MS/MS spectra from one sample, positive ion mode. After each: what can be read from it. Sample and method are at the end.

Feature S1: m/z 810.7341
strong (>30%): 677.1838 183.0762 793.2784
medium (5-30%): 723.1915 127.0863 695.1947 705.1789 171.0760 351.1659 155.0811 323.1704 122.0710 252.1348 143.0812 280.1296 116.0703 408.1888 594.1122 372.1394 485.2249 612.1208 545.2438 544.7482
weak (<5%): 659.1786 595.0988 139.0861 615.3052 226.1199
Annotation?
Fragments with one fitting formula: 171.0760 C7H11N2O3+, 155.0811 C7H11N2O2+, 143.0812 C6H11N2O2+, 127.0863 C6H11N2O+, 122.0710 C6H8N3+, 116.0703 C5H10NO2+. No confident formula. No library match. tR 232 s.

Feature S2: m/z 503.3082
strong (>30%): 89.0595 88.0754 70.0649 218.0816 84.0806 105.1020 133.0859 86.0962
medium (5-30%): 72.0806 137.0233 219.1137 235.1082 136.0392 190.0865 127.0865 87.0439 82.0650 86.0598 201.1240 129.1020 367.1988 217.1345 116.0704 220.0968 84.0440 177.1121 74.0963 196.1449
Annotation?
Fragments with one fitting formula: 129.1020 C6H13N2O+, 127.0865 C6H11N2O+, 116.0704 C5H10NO2+, 105.1020 C4H13N2O+, 89.0595 C4H9O2+, 88.0754 C4H10NO+, 87.0439 C4H7O2+, 86.0962 C5H12N+, 86.0598 C4H8NO+, 84.0806 C5H10N+, 84.0440 C4H6NO+, 82.0650 C5H8N+, 74.0963 C4H12N+, 72.0806 C4H10N+, 70.0649 C4H8N+. Possible markers: 89.0595 (polyethylene glycol unit), 86.0962 (leucine or isoleucine immonium), 84.0806 (lysine or pipecolate immonium). Tentative formulas, best first: C23H43N4O8+ (96% of fragment height). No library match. tR 239 s.

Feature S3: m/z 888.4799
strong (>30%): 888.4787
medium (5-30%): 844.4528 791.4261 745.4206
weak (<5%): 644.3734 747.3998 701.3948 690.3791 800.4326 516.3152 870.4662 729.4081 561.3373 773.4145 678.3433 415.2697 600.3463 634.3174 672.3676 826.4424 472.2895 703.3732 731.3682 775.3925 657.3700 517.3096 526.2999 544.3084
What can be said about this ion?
Likely formula C40H67N9O12 ([M+Na]+, ion C40H67N9NaO12+). Another ion of the same compound would help confirm this. tR 242 s.
Peak assignments: 703.3732: C31H52N8NaO9+ | 731.3682: C32H52N8NaO10+ | 745.4206: C34H58N8NaO9+ | 747.3998: C33H56N8NaO10+ | 773.4145: C35H58N8NaO10+ | 791.4261: C35H60N8NaO11+ | 800.4326: C38H58N9O10+ | 826.4424: C38H61N9NaO10+ | 844.4528: C38H63N9NaO11+ | 888.4787: precursor

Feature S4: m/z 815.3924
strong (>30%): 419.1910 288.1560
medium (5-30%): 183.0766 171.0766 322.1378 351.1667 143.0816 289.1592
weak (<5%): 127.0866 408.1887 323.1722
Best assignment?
Likely formula C18H28N4O6 ([2M+Na]+, ion C36H56N8NaO12+). Likely class: Polypeptides. Another ion of the same compound would help confirm this. tR 232 s.
Peak assignments: 127.0866: C6H11N2O+ | 143.0816: C6H11N2O2+ | 171.0766: C7H11N2O3+ | 183.0766: C8H11N2O3+

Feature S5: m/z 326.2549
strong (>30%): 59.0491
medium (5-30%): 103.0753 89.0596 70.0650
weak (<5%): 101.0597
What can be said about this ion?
Best ion formula, uncertain: C15H36NO6+. tR 245 s.
Peak assignments: 59.0491: C3H7O+ | 89.0596: C4H9O2+ | 101.0597: C5H9O2+ | 103.0753: C5H11O2+

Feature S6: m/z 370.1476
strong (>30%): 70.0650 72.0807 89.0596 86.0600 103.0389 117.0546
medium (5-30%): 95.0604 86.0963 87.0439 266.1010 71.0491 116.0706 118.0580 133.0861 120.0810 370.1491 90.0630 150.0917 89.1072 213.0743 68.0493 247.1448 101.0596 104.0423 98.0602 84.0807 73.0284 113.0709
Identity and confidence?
Fragments with one fitting formula: 150.0917 C9H12NO+, 120.0810 C8H10N+, 117.0546 C5H9O3+, 116.0706 C5H10NO2+, 113.0709 C5H9N2O+, 103.0389 C4H7O3+, 101.0596 C5H9O2+, 98.0602 C5H8NO+, 95.0604 C5H7N2+, 89.1072 C4H13N2+, 89.0596 C4H9O2+, 87.0439 C4H7O2+, 86.0963 C5H12N+, 86.0600 C4H8NO+, 84.0807 C5H10N+, 73.0284 C3H5O2+, 72.0807 C4H10N+, 71.0491 C4H7O+, 70.0650 C4H8N+, 68.0493 C4H6N+. Possible markers: 89.0596 (polyethylene glycol unit), 86.0963 (leucine or isoleucine immonium), 70.0650 (proline immonium). Tentative formulas, best first: C13H20N7O6+ (93% of fragment height). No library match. tR 243 s.

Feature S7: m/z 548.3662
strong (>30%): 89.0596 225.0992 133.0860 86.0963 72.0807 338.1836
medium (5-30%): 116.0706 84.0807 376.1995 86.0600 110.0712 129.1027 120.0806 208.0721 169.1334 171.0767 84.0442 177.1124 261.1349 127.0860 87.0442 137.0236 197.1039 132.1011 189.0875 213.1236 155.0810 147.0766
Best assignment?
Fragments with one fitting formula: 171.0767 C7H11N2O3+, 169.1334 C9H17N2O+, 147.0766 C5H11N2O3+, 129.1027 C6H13N2O+, 120.0806 C8H10N+, 116.0706 C5H10NO2+, 110.0712 C5H8N3+, 89.0596 C4H9O2+, 87.0442 C4H7O2+, 86.0963 C5H12N+, 86.0600 C4H8NO+, 84.0807 C5H10N+, 84.0442 C4H6NO+, 72.0807 C4H10N+. Possible markers: 110.0712 (histidine immonium), 89.0596 (polyethylene glycol unit), 86.0963 (leucine or isoleucine immonium). No confident formula. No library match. tR 239 s.

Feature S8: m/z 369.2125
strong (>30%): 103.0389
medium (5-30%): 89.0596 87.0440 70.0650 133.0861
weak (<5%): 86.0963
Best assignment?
Fragments with one fitting formula: 103.0389 C4H7O3+, 89.0596 C4H9O2+, 87.0440 C4H7O2+, 70.0650 C4H8N+. Possible markers: 89.0596 (polyethylene glycol unit). No confident formula. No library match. tR 246 s.

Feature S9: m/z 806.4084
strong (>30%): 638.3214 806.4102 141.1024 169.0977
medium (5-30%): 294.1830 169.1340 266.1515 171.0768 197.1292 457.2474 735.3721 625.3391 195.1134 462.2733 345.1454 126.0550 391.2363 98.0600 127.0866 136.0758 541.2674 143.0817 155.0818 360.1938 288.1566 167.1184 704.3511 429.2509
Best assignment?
Fragments with one fitting formula: 171.0768 C7H11N2O3+, 169.1340 C9H17N2O+, 169.0977 C8H13N2O2+, 167.1184 C9H15N2O+, 155.0818 C7H11N2O2+, 143.0817 C6H11N2O2+, 141.1024 C7H13N2O+, 136.0758 C8H10NO+, 127.0866 C6H11N2O+, 126.0550 C6H8NO2+, 98.0600 C5H8NO+. No confident formula. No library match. tR 232 s.

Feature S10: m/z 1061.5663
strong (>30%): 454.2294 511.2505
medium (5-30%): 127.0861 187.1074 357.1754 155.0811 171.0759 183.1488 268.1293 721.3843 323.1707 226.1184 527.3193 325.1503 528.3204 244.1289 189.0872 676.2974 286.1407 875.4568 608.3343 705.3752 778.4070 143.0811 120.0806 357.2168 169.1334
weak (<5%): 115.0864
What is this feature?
Fragments with one fitting formula: 171.0759 C7H11N2O3+, 169.1334 C9H17N2O+, 155.0811 C7H11N2O2+, 143.0811 C6H11N2O2+, 127.0861 C6H11N2O+, 120.0806 C8H10N+. No confident formula. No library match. tR 233 s.

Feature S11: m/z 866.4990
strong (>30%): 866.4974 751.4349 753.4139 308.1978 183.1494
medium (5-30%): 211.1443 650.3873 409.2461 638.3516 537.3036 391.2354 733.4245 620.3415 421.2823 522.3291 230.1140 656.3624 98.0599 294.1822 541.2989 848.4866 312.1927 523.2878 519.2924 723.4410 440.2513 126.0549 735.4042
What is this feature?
[M+H]+ of C40H67N9O12; a weak lead is CCC(C)C(N)C(=O)N1CCCC1C(=O)N1CCCC1C(=O)NC(CC(C)C)C(=O)NC(C(=O)NC(CCC(N)=O)C(=O)NC(C(=O)N1CCCC1C(=O)O)C(C)O)C(C)O or something close to it. Likely class: Polypeptides. tR 236 s.
Structure candidates for C40H67N9O12 [M+H]+, most likely first: 10% CCC(C)C(N)C(=O)N1CCCC1C(=O)N1CCCC1C(=O)NC(CC(C)C)C(=O)NC(C(=O)NC(CCC(N)=O)C(=O)NC(C(=O)N1CCCC1C(=O)O)C(C)O)C(C)O | 90% something else
Peak assignments: 98.0599: C5H8NO+ | 126.0549: C6H8NO2+ | 183.1494: C10H19N2O+ | 211.1443: C11H19N2O2+ | 294.1822: C15H24N3O3+ | 308.1978: C16H26N3O3+ | 391.2354: C21H27N8+ | 409.2461: C21H29N8O+ | 541.2989: C24H41N6O8+ | 733.4245: C35H57N8O9+ | 751.4349: C35H59N8O10+ | 753.4139: C34H57N8O11+ | 848.4866: C40H66N9O11+ | 866.4974: precursor

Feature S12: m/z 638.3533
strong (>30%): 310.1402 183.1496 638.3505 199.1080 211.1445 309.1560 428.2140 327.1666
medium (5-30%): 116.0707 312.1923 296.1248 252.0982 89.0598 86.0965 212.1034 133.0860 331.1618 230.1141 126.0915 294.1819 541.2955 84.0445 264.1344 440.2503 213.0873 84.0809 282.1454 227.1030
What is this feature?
Fragments with one fitting formula: 126.0915 C7H12NO+, 116.0707 C5H10NO2+, 89.0598 C4H9O2+, 86.0965 C5H12N+, 84.0809 C5H10N+, 84.0445 C4H6NO+. Possible markers: 89.0598 (polyethylene glycol unit), 86.0965 (leucine or isoleucine immonium). No confident formula. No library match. tR 241 s.

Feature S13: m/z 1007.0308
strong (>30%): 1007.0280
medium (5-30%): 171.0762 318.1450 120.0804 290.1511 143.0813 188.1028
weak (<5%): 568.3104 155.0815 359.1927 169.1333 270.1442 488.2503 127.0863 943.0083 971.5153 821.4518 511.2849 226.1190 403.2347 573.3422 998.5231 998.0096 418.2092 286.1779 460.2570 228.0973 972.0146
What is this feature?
Fragments with one fitting formula: 171.0762 C7H11N2O3+, 169.1333 C9H17N2O+, 155.0815 C7H11N2O2+, 143.0813 C6H11N2O2+, 127.0863 C6H11N2O+, 120.0804 C8H10N+. Possible markers: 120.0804 (phenylalanine immonium). No confident formula. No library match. tR 247 s.

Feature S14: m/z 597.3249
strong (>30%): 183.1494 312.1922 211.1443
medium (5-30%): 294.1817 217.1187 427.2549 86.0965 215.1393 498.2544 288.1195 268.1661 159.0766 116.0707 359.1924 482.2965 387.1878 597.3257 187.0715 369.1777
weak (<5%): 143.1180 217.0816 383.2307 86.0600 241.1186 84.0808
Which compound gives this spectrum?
Tentative formulas, best first: C27H45N6O9+ (100% of fragment height). The first would be C27H44N6O9 as [M+H]+. Assuming C27H45N6O9+: fragments: 498.2544 C22H36N5O8+, 482.2965 C23H40N5O6+, 427.2549 C20H35N4O6+, 387.1878 C16H27N4O7+, 369.1777 C16H25N4O6+, 359.1924 C15H27N4O6+, 312.1922 C15H26N3O4+, 294.1817 C15H24N3O3+, 288.1195 C11H18N3O6+, 268.1661 C13H22N3O3+, 241.1186 C11H17N2O4+, 217.0816 C8H13N2O5+, 215.1393 C10H19N2O3+, 211.1443 C11H19N2O2+, 187.0715 C7H11N2O4+, 183.1494 C10H19N2O+, 159.0766 C6H11N2O3+, 143.1180 C7H15N2O+, 116.0707 C5H10NO2+, 86.0965 C5H12N+, 86.0600 C4H8NO+, 84.0808 C5H10N+. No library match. tR 234 s.

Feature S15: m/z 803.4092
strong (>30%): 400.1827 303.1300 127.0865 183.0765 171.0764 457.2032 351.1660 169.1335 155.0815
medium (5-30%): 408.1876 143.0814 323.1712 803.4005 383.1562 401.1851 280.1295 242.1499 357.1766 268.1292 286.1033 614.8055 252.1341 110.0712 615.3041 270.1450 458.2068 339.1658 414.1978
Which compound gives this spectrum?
Fragments with one fitting formula: 171.0764 C7H11N2O3+, 169.1335 C9H17N2O+, 155.0815 C7H11N2O2+, 143.0814 C6H11N2O2+, 127.0865 C6H11N2O+, 110.0712 C5H8N3+. No confident formula. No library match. tR 228 s.

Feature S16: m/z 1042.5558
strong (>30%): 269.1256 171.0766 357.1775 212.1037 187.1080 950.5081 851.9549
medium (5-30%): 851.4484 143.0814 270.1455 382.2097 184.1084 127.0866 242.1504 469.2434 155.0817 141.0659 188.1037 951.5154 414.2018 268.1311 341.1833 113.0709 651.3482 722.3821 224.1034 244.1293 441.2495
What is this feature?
Fragments with one fitting formula: 171.0766 C7H11N2O3+, 155.0817 C7H11N2O2+, 143.0814 C6H11N2O2+, 141.0659 C6H9N2O2+, 127.0866 C6H11N2O+, 113.0709 C5H9N2O+. No confident formula. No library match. tR 241 s.

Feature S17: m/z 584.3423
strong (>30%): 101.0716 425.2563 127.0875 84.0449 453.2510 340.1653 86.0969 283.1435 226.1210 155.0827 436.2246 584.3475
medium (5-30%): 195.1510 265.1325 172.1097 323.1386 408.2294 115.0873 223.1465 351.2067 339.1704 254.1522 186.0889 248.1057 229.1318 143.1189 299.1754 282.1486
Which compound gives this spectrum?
Fragments with one fitting formula: 86.0969 C5H12N+, 84.0449 C4H6NO+. Possible markers: 86.0969 (leucine or isoleucine immonium), 84.0449 (glutamate or glutamine fragment). No confident formula. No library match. tR 244 s.

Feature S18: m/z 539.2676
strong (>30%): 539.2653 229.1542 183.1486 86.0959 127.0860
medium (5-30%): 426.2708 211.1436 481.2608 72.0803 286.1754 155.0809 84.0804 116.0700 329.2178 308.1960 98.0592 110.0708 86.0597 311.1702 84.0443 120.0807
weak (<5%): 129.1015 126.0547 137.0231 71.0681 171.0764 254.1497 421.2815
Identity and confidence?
Fragments with one fitting formula: 171.0764 C7H11N2O3+, 126.0547 C6H8NO2+, 120.0807 C8H10N+, 110.0708 C5H8N3+, 86.0959 C5H12N+, 86.0597 C4H8NO+, 84.0804 C5H10N+, 84.0443 C4H6NO+, 72.0803 C4H10N+. Possible markers: 110.0708 (histidine immonium), 86.0959 (leucine or isoleucine immonium), 84.0804 (lysine or pipecolate immonium). No confident formula. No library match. tR 242 s.

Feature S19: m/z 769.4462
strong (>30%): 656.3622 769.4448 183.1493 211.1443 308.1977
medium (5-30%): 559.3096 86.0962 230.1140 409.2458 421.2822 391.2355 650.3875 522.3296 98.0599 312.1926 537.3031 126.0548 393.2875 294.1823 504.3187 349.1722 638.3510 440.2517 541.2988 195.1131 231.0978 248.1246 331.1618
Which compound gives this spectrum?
[M+H]+ of C35H60N8O11; a weak lead is CCC(C)C(N)C(=O)N1CCCC1C(=O)N1CCCC1C(=O)NC(CC(C)C)C(=O)NC(C(=O)NC(CCC(N)=O)C(=O)NC(C(=O)O)C(C)O)C(C)O or something close to it. Likely class: Polypeptides. tR 230 s.
Structure candidates for C35H60N8O11 [M+H]+, most likely first: 11% CCC(C)C(N)C(=O)N1CCCC1C(=O)N1CCCC1C(=O)NC(CC(C)C)C(=O)NC(C(=O)NC(CCC(N)=O)C(=O)NC(C(=O)O)C(C)O)C(C)O | 89% something else
Peak assignments: 86.0962: C5H12N+ | 98.0599: C5H8NO+ | 126.0548: C6H8NO2+ | 183.1493: C10H19N2O+ | 195.1131: C10H15N2O2+ | 211.1443: C11H19N2O2+ | 231.0978: C9H15N2O5+ | 308.1977: C16H26N3O3+ | 391.2355: C21H27N8+ | 504.3187: C26H42N5O5+ | 522.3296: C26H44N5O6+ | 541.2988: C24H41N6O8+ | 638.3510: C29H48N7O9+ | 650.3875: C31H52N7O8+ | 656.3622: C29H50N7O10+ | 769.4448: precursor

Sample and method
Source: Burkholderia
Mass spectrometer: Orbitrap ID-X
Study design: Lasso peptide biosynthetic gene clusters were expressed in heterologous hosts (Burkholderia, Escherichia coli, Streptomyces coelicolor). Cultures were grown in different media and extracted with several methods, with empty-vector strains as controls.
This injection: extract: XAD resin; method: Orbitrap ID-X LC-MS/MS; medium: M9
Study: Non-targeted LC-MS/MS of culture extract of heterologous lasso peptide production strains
